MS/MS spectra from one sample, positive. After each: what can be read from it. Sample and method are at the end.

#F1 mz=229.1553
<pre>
70.0670/10
96.0811/4 C6H10N+
98.0617/4
114.0582/9
114.0930/8
124.0795/4
142.0864/100 C7H12NO2+ loss of C4H9NO
143.0886/4
154.0500/7
229.1548/81 C11H21N2O3+ (precursor)
</pre>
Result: Ion C11H21N2O3+, likely [M+H]+ of C11H20N2O3; structure open. A better scan would help confirm this. Eluted at 22 s.

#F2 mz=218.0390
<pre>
108.0448/6 C6H6NO+
147.0555/19 C8H7N2O+ loss of C2HNS
185.0569/5
191.0281/74 C9H7N2OS+ loss of HCN
193.0217/4
218.0395/100 C10H8N3OS+ (precursor)
</pre>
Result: [M+H]+ of C10H7N3OS, probably 5-Hydroxythiabendazole, Oc1ccc2nc(-c3cscn3)[nH]c2c1. Class: Benzimidazoles. Eluted at 88 s.
Candidates for C10H7N3OS [M+H]+, with the chance of each: 5-Hydroxythiabendazole, Oc1ccc2nc(-c3cscn3)[nH]c2c1 (81%); 2-(1,3-thiazol-4-yl)-1H-benzimidazol-4-ol, Oc1cccc2[nH]c(-c3cscn3)nc12 (5%); other (14%)

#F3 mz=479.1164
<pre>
185.0216/3 C9H6NaO3+
317.0853/11 C11H18NaO9+
423.1603/2
479.1162/100 C20H24NaO12+ (precursor)
</pre>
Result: [M+Na]+ of C20H24O12; probably apiosylskimmin, O=c1ccc2ccc(OC3OC(COC4OCC(O)(CO)C4O)C(O)C(O)C3O)cc2o1 or a near isomer. Class: Coumarins and derivatives. A better scan would help confirm this. Eluted at 123 s.
Candidates for C20H24O12 [M+Na]+, with the chance of each: apiosylskimmin, O=c1ccc2ccc(OC3OC(COC4OCC(O)(CO)C4O)C(O)C(O)C3O)cc2o1 (43%); O=c1ccc2ccc(OC3OC(CO)C(O)C(O)C3OC3OCC(O)(CO)C3O)cc2o1 (16%); O=c1ccc2ccc(OC3OC(COC4OCC(O)C(O)C4O)C(O)C(O)C3O)cc2o1 (6%); other (35%)

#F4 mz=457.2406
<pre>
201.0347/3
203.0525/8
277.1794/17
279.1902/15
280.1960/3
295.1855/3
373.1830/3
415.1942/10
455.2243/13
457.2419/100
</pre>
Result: Ion C21H38NaO9+, likely [M+Na]+ of C21H38O9; structure open. Eluted at 216 s.

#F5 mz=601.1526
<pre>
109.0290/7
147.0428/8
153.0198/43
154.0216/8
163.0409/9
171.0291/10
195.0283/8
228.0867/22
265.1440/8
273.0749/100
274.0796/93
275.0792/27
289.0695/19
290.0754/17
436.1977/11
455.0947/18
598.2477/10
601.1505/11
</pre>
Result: Ion formula C27H30NaO14+; adduct and structure open. A better scan would help confirm this. Eluted at 225 s.

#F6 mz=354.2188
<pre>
105.0340/44 C7H5O+ benzoyl
134.0597/4 C8H8NO+
162.0920/100 C10H12NO+
163.0951/7
176.1076/10 C11H14NO+
354.2188/14 C21H28N3O2+ (precursor)
</pre>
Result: [M+H]+ of C21H27N3O2, probably N-[4-(3-benzamidopropylamino)butyl]benzamide, O=C(NCCCCNCCCNC(=O)c1ccccc1)c1ccccc1. Class: Benzene and substituted derivatives. Eluted at 240 s.
Candidates for C21H27N3O2 [M+H]+, with the chance of each: N-[4-(3-benzamidopropylamino)butyl]benzamide, O=C(NCCCCNCCCNC(=O)c1ccccc1)c1ccccc1 (71%); other (29%)

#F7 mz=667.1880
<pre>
85.0294/4
129.0550/4
147.0434/4
153.0183/15 C7H5O4+
195.0277/6
263.0546/4
273.0763/100 C15H13O5+
274.0803/15
285.0757/3
</pre>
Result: Tentatively 6''-O-Malonylnaringin, CC1OC(OC2C(Oc3cc(O)c4c(c3)OC(c3ccc(O)cc3)CC4=O)OC(COC(=O)CC(=O)O)C(O)C2O)C(O)C(O)C1O or a related isomer (C30H34O17, [M+H]+). Class: Flavonoids. Eluted at 250 s.
Candidates for C30H34O17 [M+H]+, with the chance of each: 6''-O-Malonylnaringin, CC1OC(OC2C(Oc3cc(O)c4c(c3)OC(c3ccc(O)cc3)CC4=O)OC(COC(=O)CC(=O)O)C(O)C2O)C(O)C(O)C1O (34%); other (66%)

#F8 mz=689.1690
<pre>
153.0174/6
271.0400/10
273.0788/17
274.0829/4
295.0614/8 C17H11O5+
373.1079/11 C23H17O5+
417.1013/14 C15H22NaO12+
457.1117/4 C21H22NaO10+
499.1169/4
543.1116/74 C24H24NaO13+
544.1127/24
545.1121/6 C20H26NaO16+
585.1525/4
603.1643/4
645.1766/24
646.1842/6
687.2881/5
689.1703/100 C30H34NaO17+ (precursor)
</pre>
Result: Tentatively 6''-O-Malonylnaringin, CC1OC(OC2C(Oc3cc(O)c4c(c3)OC(c3ccc(O)cc3)CC4=O)OC(COC(=O)CC(=O)O)C(O)C2O)C(O)C(O)C1O or a related isomer (C30H34O17, [M+Na]+). Class: Flavonoids. Eluted at 252 s.
Candidates for C30H34O17 [M+Na]+, with the chance of each: 6''-O-Malonylnaringin, CC1OC(OC2C(Oc3cc(O)c4c(c3)OC(c3ccc(O)cc3)CC4=O)OC(COC(=O)CC(=O)O)C(O)C2O)C(O)C(O)C1O (65%); other (35%)

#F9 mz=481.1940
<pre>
81.0372/7
83.0862/10 C6H11+
85.0297/28
87.0083/20 C3H3O3+
97.0305/11
99.0442/11 C5H7O2+
101.0962/7 C6H13O+
105.0189/42 C3H5O4+
109.0300/25
115.0751/13 C6H11O2+
127.0395/100 C6H7O3+
129.0165/7
145.0500/50 C6H9O4+
159.0281/21
189.0414/8
213.0410/8
231.0503/44 C9H11O7+
249.0652/9
</pre>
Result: Tentative composition C20H33O13+. Eluted at 254 s.

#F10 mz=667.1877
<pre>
85.0294/4
127.0391/7 C6H7O3+
129.0550/4
153.0186/32 C7H5O4+
273.0762/100 C15H13O5+
274.0797/17
</pre>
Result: [M+H]+ of C30H34O17; probably 6''-O-Malonylnaringin, CC1OC(OC2C(Oc3cc(O)c4c(c3)OC(c3ccc(O)cc3)CC4=O)OC(COC(=O)CC(=O)O)C(O)C2O)C(O)C(O)C1O or a near isomer. Class: Flavonoids. Eluted at 254 s.
Candidates for C30H34O17 [M+H]+, with the chance of each: 6''-O-Malonylnaringin, CC1OC(OC2C(Oc3cc(O)c4c(c3)OC(c3ccc(O)cc3)CC4=O)OC(COC(=O)CC(=O)O)C(O)C2O)C(O)C(O)C1O (72%); other (28%)

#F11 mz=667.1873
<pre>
85.0294/4
127.0393/7 C6H7O3+
129.0549/4
153.0186/36 C7H5O4+
273.0761/100 C15H13O5+
274.0799/17
</pre>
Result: [M+H]+ of C30H34O17; probably 6''-O-Malonylnaringin, CC1OC(OC2C(Oc3cc(O)c4c(c3)OC(c3ccc(O)cc3)CC4=O)OC(COC(=O)CC(=O)O)C(O)C2O)C(O)C(O)C1O or a near isomer. Class: Flavonoids. Eluted at 256 s.
Candidates for C30H34O17 [M+H]+, with the chance of each: 6''-O-Malonylnaringin, CC1OC(OC2C(Oc3cc(O)c4c(c3)OC(c3ccc(O)cc3)CC4=O)OC(COC(=O)CC(=O)O)C(O)C2O)C(O)C(O)C1O (72%); other (28%)

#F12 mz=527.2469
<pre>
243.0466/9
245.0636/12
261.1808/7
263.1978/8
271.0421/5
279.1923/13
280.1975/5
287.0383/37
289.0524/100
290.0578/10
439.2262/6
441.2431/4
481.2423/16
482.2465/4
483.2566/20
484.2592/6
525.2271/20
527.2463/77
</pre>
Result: Ion C24H40NaO11+, likely [M+Na]+ of C24H40O11; structure open. Eluted at 264 s.

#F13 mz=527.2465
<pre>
191.1050/4
243.0486/7 C8H12NaO7+
245.0629/13 C8H14NaO7+
259.1676/6 C15H24NaO2+
261.1826/11 C15H26NaO2+
277.1786/12 C15H26NaO3+
279.1890/6
287.0368/32
289.0531/100 C9H14NaO9+
290.0561/10
439.2342/6 C23H35O8+ loss of CH5NaO3
481.2424/25 C23H38NaO9+ loss of CH2O2
482.2463/5
483.2581/12 C23H40NaO9+ loss of CO2
484.2630/5
507.2186/11
525.2308/51
527.2466/42 C24H40NaO11+ (precursor)
</pre>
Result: Ion C24H40NaO11+, likely [M+Na]+ of C24H40O11; structure open. Eluted at 266 s.

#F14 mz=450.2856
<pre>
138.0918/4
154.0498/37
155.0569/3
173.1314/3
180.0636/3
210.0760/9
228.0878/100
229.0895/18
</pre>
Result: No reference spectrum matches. Formula candidates: C25H40NO6+ (score 0.82, explains 89%). Assuming C25H40NO6+: main product ions: 228.0878 C10H14NO5+, 210.0760 C10H12NO4+, 154.0498 C7H8NO3+, 138.0918 C8H12NO+. Eluted at 272 s.

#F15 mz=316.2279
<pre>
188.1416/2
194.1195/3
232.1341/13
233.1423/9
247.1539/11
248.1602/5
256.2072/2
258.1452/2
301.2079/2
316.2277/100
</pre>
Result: Ion formula C20H30NO2+; adduct and structure open. A better scan would help confirm this. Eluted at 283 s.

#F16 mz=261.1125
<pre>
103.0544/14 C8H7+
131.0490/89 C9H7O+
132.0532/8
147.0409/7
149.0599/7 C9H9O2+
159.0422/7
161.0574/16
173.0614/5
189.0552/100 C11H9O3+ loss of C4H8O
190.0574/10
203.1058/14
219.0700/5
</pre>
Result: Tentatively Isomeranzin, COc1ccc2ccc(=O)oc2c1CC(=O)C(C)C or a related isomer (C15H16O4, [M+H]+). Class: Coumarins and derivatives. Eluted at 284 s.
Candidates, with the chance of each: Meranzin, COc1ccc2ccc(=O)oc2c1CC(O)C(C)(C)O as [M+H-H2O]+ (13%); Isomeranzin, COc1ccc2ccc(=O)oc2c1CC(=O)C(C)C as [M+H]+ (9%); Meranzin, COc1ccc2ccc(=O)oc2c1CC1OC1(C)C as [M+H]+ (8%); other (70%)

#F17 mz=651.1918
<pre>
85.0281/8 C4H5O2+
109.0305/5
127.0391/9 C6H7O3+
129.0548/4
153.0192/23 C7H5O4+
154.0212/3
159.0260/3
171.0262/3
257.0811/100 C15H13O4+
258.0839/15
299.0900/4
347.0784/4
373.1861/4 C18H29O8+
</pre>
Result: Tentative composition C30H35O16+. A better scan would help confirm this. Eluted at 285 s.

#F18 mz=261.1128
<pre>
103.0551/12 C8H7+
131.0496/84 C9H7O+
132.0537/5
159.0422/5
161.0605/10 C10H9O2+
189.0541/100 C11H9O3+ loss of C4H8O
190.0556/7
201.0556/8 C12H9O3+ loss of C3H8O
</pre>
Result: Tentatively Isomeranzin, COc1ccc2ccc(=O)oc2c1CC(=O)C(C)C or a related isomer (C15H16O4, [M+H]+). Class: Coumarins and derivatives. Eluted at 291 s.
Candidates, with the chance of each: Meranzin, COc1ccc2ccc(=O)oc2c1CC(O)C(C)(C)O as [M+H-H2O]+ (13%); Isomeranzin, COc1ccc2ccc(=O)oc2c1CC(=O)C(C)C as [M+H]+ (9%); Meranzin, COc1ccc2ccc(=O)oc2c1CC1OC1(C)C as [M+H]+ (8%); other (70%)

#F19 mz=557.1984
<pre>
160.9712/4 C4HO7+
297.0553/100
298.0583/16
299.0516/44
300.0565/4
301.0494/6
301.1042/31 C15H18NaO5+
355.1723/32 C16H28NaO7+
356.1751/9
555.2813/11
557.2020/15 C27H34NaO11+ (precursor)
</pre>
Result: Ion C27H34NaO11+, likely [M+Na]+ of C27H34O11; structure open. A better scan would help confirm this. Eluted at 296 s.
Candidates for C27H34O11 [M+Na]+, with the chance of each: CC(=CCOc1c2ccoc2cc2oc(=O)ccc12)CCC(OC1OC(CO)C(O)C(O)C1O)C(C)(C)O (8%); CC(=CCOc1c2ccoc2cc2oc(=O)ccc12)CCC(OCC1OC(O)C(O)C(O)C1O)C(C)(C)O (4%); other (88%)

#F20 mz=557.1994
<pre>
113.0193/9
168.0415/7
169.0460/7
171.0286/8 C7H7O5+
172.0363/10 C7H8O5+•
185.0432/40 C6H10NaO5+
186.0490/5
201.0378/81 C6H10NaO6+
202.0439/10
271.1151/6 C11H20NaO6+
301.1084/9 C17H17O5+
339.1773/6 C16H28NaO6+
355.1735/59 C16H28NaO7+
356.1810/57
357.1838/18
388.1689/23 C25H24O4+•
389.1802/7
557.1994/100 C27H34NaO11+ (precursor)
</pre>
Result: Tentative composition C27H34NaO11+. Eluted at 305 s.
Candidates for C27H34O11 [M+Na]+, with the chance of each: CC(=CCOc1c2ccoc2cc2oc(=O)ccc12)CCC(OC1OC(CO)C(O)C(O)C1O)C(C)(C)O (11%); other (89%)

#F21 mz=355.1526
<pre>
126.0663/1
163.0408/2
185.0221/23 C9H6NaO3+
186.0272/2
193.1194/4 C10H18NaO2+
194.1278/4
203.0296/1
217.0508/1 C12H9O4+
247.0911/1
263.0345/1
355.1526/100 C19H24NaO5+ (precursor)
</pre>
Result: Tentatively Marmin, CC(=CCOc1ccc2ccc(=O)oc2c1)CCC(O)C(C)(C)O (C19H24O5, [M+Na]+). Eluted at 310 s.
Candidates for C19H24O5 [M+Na]+, with the chance of each: Marmin, CC(=CCOc1ccc2ccc(=O)oc2c1)CCC(O)C(C)(C)O (66%); other (34%)

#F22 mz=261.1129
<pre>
103.0550/11 C8H7+
131.0495/100 C9H7O+
132.0530/9
159.0444/9 C10H7O2+
161.0598/5 C10H9O2+
189.0551/69 C11H9O3+ loss of C4H8O
190.0588/7
</pre>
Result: Tentatively Isomeranzin, COc1ccc2ccc(=O)oc2c1CC(=O)C(C)C or a related isomer (C15H16O4, [M+H]+). Eluted at 316 s.
Candidates, with the chance of each: Meranzin, COc1ccc2ccc(=O)oc2c1CC(O)C(C)(C)O as [M+H-H2O]+ (13%); Isomeranzin, COc1ccc2ccc(=O)oc2c1CC(=O)C(C)C as [M+H]+ (9%); Meranzin, COc1ccc2ccc(=O)oc2c1CC1OC1(C)C as [M+H]+ (8%); other (70%)

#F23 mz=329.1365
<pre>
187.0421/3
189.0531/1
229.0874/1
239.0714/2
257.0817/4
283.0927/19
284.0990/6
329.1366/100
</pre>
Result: Ion formula C17H22NaO5+; adduct and structure open. Another ion of the same compound would help confirm this. Eluted at 323 s.

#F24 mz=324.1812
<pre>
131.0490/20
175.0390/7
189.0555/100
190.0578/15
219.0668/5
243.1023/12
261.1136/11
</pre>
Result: Ion formula C17H26NO5+; adduct and structure open. Much of the strong signal is not assigned to this ion. Eluted at 324 s.

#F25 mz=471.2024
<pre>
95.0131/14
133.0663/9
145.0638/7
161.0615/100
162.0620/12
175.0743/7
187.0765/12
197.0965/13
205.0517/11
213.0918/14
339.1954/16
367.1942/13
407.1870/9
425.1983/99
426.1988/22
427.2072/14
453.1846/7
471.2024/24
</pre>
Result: Ion formula C26H31O8+; adduct and structure open. A better scan would help confirm this. Eluted at 328 s.

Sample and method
Source given for the study: food metagenome
Mass spectrometer: maXis
Method: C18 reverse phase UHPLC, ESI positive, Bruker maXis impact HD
Extract: ethanol-water (19:1)
Material: Pomelo_peel
Setting: solid material, frozen
Food category: food_source_plant
Study: GFOP - Food - Beverage - Data set 1
